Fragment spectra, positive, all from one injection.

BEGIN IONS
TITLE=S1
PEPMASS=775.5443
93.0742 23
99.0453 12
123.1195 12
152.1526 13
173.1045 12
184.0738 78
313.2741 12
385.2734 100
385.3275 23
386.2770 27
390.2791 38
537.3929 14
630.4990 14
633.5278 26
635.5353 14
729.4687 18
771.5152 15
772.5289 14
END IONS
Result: Ion formula probably C45H77NO7P+. What was isolated is the M+1 isotope of that ion. (p = 0.55). Retention 569 s.

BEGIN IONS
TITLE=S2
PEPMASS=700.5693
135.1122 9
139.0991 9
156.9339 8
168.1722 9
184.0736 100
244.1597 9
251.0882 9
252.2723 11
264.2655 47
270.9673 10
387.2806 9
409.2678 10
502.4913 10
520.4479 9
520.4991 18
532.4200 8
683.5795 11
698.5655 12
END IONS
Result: Low-mass fragments fit 135.1122 C5H15N2O2+. No formula scored well. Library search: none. Retention 667 s.

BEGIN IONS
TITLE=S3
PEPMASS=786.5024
81.0718 16
164.0081 38 C2H8NNaO4P+
171.1241 15
184.0727 66
201.1654 15
283.2617 17 C18H35O2+
351.2371 18
385.2758 24
475.1693 15
613.4821 20
623.5004 17
645.4836 27
647.5135 16
649.5178 100 C41H70NaO4+
650.5206 20
663.4902 17 C41H69NaO3P+
743.4600 25 C41H69NaO8P+
786.5046 34 C43H74NNaO8P+ (precursor)
END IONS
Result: Ion formula probably C43H74NNaO8P+. (p = 0.57). Retention 524 s.

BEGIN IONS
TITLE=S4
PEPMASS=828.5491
107.0877 7
124.9993 11 C2H6O4P+
133.0891 7
135.0847 7
146.9866 18
163.0310 7
175.1467 8
184.0741 100 C5H15NO4P+
185.0743 11
207.9938 8
311.2903 7
315.1763 7 C23H23O+
617.5850 7
645.4905 14
646.4713 8
769.4691 10
770.4711 11 C44H69NO8P+
828.5441 13 C48H79NO8P+ (precursor)
END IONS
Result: C48H79NO8P+; most likely C48H78NO8P as [M+H]+. No structure assigned. (p = 0.74). Retention 570 s.

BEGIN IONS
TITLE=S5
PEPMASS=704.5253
86.0978 7
87.9670 8
98.8910 7
111.0664 7
141.1558 8
169.1921 8
184.0739 100 C5H15NO4P+
185.0744 18
265.1648 8
286.1545 8
287.1866 7 C15H27O5+
289.1855 7
304.1555 8 C17H22NO4+
316.1921 9 C19H26NO3+
343.2184 7
361.3106 9 C24H41O2+
561.4717 7
632.1133 7
END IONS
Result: Ion formula probably C38H75NO8P+. Class: Glycerophospholipids. This scan alone may not settle the call. (p = 0.87). Retention 578 s.

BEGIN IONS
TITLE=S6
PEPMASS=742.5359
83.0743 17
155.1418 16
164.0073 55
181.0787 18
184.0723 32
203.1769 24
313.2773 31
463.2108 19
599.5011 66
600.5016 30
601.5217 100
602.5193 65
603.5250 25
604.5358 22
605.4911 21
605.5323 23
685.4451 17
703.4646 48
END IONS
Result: Composition C41H77NO8P+; not identified further. Retention 627 s.

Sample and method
Organism: Mus musculus
Instrument: maXis
Extract: ethanol-water (9:1)
Health: healthy
Sex: female
Genotype: specific pathogen free
Method: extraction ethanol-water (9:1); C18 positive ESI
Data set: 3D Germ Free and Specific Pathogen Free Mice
Keywords: mouse
